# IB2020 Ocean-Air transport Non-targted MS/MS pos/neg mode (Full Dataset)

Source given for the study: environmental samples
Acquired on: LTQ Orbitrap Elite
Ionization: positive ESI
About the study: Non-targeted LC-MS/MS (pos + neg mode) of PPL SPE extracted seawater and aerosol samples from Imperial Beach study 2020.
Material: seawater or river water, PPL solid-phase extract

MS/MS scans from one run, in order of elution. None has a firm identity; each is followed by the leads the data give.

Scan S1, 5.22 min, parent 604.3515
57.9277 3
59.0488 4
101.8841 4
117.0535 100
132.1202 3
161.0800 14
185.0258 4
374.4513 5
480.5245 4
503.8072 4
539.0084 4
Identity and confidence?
Fragments with one fitting formula: 117.0535 C5H9O3+. Ranked ion formulas (unconfirmed): C26H54NO14+ (50% of fragment height); C30H56NO7P2+ (56% of fragment height).

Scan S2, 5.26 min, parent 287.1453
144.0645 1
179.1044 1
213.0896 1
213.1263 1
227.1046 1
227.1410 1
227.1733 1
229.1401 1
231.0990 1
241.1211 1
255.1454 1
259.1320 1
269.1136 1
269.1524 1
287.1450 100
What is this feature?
The ion is C12H24NaO6+. Another ion of the same compound would help confirm this.

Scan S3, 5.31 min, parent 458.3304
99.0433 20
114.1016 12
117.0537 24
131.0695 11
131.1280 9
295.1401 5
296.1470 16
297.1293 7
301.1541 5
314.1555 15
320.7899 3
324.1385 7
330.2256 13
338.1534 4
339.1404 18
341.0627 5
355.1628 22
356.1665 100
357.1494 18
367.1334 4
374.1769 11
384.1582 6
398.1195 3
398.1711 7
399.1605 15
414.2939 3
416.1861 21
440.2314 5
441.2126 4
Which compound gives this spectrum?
Tentative composition C21H48NO9+. This scan alone may not settle the call.

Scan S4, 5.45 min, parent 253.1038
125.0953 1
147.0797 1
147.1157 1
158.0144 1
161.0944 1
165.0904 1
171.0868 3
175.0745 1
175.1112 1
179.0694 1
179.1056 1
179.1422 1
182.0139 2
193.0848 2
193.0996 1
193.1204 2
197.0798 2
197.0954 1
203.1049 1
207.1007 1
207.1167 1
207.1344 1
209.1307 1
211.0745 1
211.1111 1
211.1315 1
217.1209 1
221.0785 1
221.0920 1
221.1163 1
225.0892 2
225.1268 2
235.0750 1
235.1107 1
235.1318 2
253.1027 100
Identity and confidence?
Tentative composition C11H18NaO5+. This scan alone may not settle the call.

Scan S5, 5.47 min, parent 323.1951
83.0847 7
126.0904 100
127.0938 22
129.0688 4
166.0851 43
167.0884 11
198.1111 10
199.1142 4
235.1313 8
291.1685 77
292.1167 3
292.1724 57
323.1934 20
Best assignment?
Likely formula C17H26N2O4 ([M+H]+, ion C17H27N2O4+).
Peak assignments: 323.1934 = C17H27N2O4+ (precursor) | 291.1685 = C16H23N2O3+ (CH4O lost) | 235.1313 = C14H19O3+ (C3H8N2O lost) | 198.1111 = C10H16NO3+ (C7H11NO lost) | 166.0851 = C9H12NO2+ (C8H15NO2 lost) | 129.0688 = C10H9+ (C7H18N2O4 lost) | 126.0904 = C7H12NO+ (C10H15NO3 lost) | 83.0847 = C6H11+

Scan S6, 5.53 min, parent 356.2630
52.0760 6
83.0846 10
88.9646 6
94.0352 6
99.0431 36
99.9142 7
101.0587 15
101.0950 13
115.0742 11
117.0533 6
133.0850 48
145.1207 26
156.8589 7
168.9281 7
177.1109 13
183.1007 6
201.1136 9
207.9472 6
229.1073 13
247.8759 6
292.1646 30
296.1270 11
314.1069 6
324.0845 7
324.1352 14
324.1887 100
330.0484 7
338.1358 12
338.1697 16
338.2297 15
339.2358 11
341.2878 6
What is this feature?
The ion is C16H38NO7+. This scan alone may not settle the call.

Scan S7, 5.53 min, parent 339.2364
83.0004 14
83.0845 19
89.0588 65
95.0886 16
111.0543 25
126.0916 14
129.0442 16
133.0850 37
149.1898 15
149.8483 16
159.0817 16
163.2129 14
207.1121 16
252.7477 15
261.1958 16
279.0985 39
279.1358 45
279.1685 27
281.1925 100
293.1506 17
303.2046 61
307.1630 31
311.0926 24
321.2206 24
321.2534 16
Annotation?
Fragments with one fitting formula: 133.0850 C6H13O3+, 129.0442 C8H5N2+, 111.0543 C5H7N2O+, 89.0588 C4H9O2+, 83.0845 C6H11+. Commonly read as 133.0850 (polyethylene glycol unit), 89.0588 (polyethylene glycol unit), though other structures fit.

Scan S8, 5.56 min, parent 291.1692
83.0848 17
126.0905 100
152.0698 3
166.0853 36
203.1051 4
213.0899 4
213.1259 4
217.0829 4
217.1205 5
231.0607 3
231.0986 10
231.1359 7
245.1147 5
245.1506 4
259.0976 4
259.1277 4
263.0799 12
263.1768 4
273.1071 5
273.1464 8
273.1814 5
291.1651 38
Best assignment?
Tentative composition C16H23N2O3+.
Peak assignments: 291.1651 = C16H23N2O3+ (precursor) | 245.1147 = C15H17O3+ (CH6N2 lost) | 231.1359 = C15H19O2+ (CH4N2O lost) | 217.1205 = C14H17O2+ (C2H6N2O lost) | 213.0899 = C14H13O2+ (C2H10N2O lost) | 203.1051 = C13H15O2+ (C3H8N2O lost) | 166.0853 = C9H12NO2+ (C7H11NO lost) | 126.0905 = C7H12NO+ (C9H11NO2 lost) | 83.0848 = C6H11+

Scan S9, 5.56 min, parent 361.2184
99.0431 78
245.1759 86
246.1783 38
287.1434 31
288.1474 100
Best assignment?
The ion is C16H34NaO7+. Another ion of the same compound would help confirm this.

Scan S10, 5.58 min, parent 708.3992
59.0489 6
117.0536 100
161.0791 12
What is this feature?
Likely formula C30H58O17 ([M+NH4]+, ion C30H62NO17+). Class: Carboxylic acids and derivatives.
Ranked candidates for C30H58O17 [M+NH4]+: O=C(O)CCOCCOCCOCCOCCOCCOCCOCCOCCOCCOCCOCCOCCOCCC(=O)O (0.36) | something else (0.64)
Peak assignments: 161.0791 = C7H13O4+ | 117.0536 = C5H9O3+ | 59.0489 = C3H7O+

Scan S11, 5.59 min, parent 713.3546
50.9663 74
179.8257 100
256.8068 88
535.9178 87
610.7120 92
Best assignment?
Tentative composition C30H58NaO17+. Another ion of the same compound would help confirm this.

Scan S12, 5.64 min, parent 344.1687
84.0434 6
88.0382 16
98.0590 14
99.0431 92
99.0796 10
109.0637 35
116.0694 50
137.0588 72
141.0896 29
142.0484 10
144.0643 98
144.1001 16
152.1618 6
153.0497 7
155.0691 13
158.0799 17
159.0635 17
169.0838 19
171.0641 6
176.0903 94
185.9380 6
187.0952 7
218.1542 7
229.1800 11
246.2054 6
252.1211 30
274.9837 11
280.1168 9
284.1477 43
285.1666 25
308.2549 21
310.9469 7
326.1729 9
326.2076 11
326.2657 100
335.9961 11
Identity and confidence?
Losses from the precursor: C2H4O2 to 284.1477, C8H13NO5 to 141.0896. Fragments with one fitting formula: 171.0641 C8H11O4+, 158.0799 C7H12NO3+, 155.0691 C8H11O3+, 144.0643 C6H10NO3+, 142.0484 C6H8NO3+, 116.0694 C5H10NO2+, 109.0637 C7H9O+, 99.0796 C6H11O+, 99.0431 C5H7O2+, 88.0382 C3H6NO2+, 84.0434 C4H6NO+.

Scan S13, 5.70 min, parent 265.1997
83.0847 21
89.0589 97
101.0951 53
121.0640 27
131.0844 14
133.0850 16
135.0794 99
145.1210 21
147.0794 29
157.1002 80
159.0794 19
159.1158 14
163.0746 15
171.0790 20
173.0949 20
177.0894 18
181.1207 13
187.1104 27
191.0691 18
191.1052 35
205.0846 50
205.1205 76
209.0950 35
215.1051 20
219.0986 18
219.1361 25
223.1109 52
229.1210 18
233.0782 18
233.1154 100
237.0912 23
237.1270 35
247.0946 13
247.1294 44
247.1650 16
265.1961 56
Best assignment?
Tentative composition C13H29O5+. This scan alone may not settle the call.

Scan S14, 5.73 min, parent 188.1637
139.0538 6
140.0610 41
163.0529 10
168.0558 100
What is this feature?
The ion is C10H22NO2+. This scan alone may not settle the call.

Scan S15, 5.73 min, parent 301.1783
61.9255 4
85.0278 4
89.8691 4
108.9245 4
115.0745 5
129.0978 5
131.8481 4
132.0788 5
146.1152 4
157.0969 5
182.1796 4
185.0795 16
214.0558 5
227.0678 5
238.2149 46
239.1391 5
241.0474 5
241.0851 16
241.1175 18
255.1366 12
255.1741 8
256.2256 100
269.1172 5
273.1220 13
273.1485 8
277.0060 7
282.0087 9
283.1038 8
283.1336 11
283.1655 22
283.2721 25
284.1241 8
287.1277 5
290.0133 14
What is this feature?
The ion is C19H25O3+. This scan alone may not settle the call.

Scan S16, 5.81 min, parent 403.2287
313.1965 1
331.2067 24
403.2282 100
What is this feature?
Tentative composition C18H36NaO8+.
Peak assignments: 403.2282 = C18H36NaO8+ (precursor) | 331.2067 = C15H32NaO6+ (C3H4O2 lost)
